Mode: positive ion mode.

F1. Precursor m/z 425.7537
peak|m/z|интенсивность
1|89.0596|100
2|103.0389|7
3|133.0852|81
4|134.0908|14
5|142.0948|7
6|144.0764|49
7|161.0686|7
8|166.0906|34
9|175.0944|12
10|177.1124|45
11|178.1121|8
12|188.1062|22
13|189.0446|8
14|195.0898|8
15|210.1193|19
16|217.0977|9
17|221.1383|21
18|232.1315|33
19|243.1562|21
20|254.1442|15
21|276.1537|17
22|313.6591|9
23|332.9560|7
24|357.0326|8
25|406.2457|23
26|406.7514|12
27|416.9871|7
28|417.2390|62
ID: Fragments with one fitting formula: 103.0389 C4H7O3+, 89.0596 C4H9O2+. Commonly read as 89.0596 (polyethylene glycol unit), though other structures fit. RT 195 s.

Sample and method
Sample origin: Homo sapiens
Mass spectrometer: maXis
Study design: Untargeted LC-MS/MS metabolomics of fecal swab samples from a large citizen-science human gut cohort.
Clinical group: unhealthy (not otherwise specified)
Material: feces
Extract: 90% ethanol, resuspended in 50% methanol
Project: AmericanGut3K dataset
